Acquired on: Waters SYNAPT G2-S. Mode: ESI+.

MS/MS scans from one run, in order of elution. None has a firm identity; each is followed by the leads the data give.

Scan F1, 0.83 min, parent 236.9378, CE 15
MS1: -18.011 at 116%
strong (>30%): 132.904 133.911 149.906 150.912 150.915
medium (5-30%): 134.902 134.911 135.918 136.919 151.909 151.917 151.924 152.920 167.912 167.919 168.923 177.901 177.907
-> Likely inorganic or metal-containing ion.

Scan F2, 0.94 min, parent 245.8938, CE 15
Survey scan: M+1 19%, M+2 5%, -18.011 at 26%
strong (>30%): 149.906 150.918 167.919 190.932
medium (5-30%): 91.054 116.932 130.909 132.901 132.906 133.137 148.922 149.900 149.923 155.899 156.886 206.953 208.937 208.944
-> Likely inorganic or metal-containing ion. This scan alone may not settle the call.

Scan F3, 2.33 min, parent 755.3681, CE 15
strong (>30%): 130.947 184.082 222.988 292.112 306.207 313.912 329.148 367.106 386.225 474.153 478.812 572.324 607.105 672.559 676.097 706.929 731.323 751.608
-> Likely multiply charged ion. This ion alone may not settle the call. The spectrum may be mixed.

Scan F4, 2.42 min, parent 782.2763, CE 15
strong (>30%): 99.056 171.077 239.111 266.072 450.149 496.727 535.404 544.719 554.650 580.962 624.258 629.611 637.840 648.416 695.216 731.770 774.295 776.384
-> Likely multiply charged ion. This ion alone may not settle the call. The spectrum may be mixed.

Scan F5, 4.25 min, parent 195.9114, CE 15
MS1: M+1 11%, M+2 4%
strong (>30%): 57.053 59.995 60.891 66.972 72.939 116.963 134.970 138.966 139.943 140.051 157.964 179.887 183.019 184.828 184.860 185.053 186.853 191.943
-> Likely inorganic or metal-containing ion. This scan alone may not settle the call.

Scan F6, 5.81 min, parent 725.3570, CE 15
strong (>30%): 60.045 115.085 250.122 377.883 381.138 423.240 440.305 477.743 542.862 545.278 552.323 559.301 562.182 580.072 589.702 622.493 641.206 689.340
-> Neutral losses: 2 H2O to 689.340. No confident formula. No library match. The spectrum may be mixed.

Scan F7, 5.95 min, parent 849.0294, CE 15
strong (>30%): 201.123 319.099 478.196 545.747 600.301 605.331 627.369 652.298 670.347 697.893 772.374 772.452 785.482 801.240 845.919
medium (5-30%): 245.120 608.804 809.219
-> No confident formula. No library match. The spectrum may be mixed.

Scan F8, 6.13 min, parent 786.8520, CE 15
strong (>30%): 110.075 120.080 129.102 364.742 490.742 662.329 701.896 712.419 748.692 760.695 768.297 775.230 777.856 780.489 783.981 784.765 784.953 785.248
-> No confident formula. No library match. The spectrum may be mixed.

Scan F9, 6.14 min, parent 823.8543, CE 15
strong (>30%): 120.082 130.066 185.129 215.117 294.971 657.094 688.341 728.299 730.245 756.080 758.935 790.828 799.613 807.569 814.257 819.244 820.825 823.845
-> No confident formula. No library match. The spectrum may be mixed.

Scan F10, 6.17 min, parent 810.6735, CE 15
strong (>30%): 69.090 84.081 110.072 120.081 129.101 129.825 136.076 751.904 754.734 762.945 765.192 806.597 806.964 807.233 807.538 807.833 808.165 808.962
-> No confident formula. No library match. The spectrum may be mixed.

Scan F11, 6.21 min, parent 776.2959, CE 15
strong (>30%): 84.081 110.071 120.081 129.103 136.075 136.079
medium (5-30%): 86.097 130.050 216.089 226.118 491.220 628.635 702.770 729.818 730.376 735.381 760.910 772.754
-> No confident formula. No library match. The spectrum may be mixed.

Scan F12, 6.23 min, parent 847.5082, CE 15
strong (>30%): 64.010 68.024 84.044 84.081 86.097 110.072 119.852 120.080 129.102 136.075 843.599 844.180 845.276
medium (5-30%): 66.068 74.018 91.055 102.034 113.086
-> No confident formula. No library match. The spectrum may be mixed.

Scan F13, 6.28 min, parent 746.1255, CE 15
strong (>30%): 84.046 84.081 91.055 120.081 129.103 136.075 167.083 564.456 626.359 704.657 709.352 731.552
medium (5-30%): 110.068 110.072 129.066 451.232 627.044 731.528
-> No confident formula. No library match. The spectrum may be mixed.

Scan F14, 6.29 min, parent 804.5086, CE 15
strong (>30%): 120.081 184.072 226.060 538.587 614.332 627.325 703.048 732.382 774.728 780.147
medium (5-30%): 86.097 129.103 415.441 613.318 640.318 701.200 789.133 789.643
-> No confident formula. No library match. The spectrum may be mixed.

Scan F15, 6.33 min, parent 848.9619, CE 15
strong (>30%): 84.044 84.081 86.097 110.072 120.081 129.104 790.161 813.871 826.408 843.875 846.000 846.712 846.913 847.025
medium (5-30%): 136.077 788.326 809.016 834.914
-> No confident formula. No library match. The spectrum may be mixed.
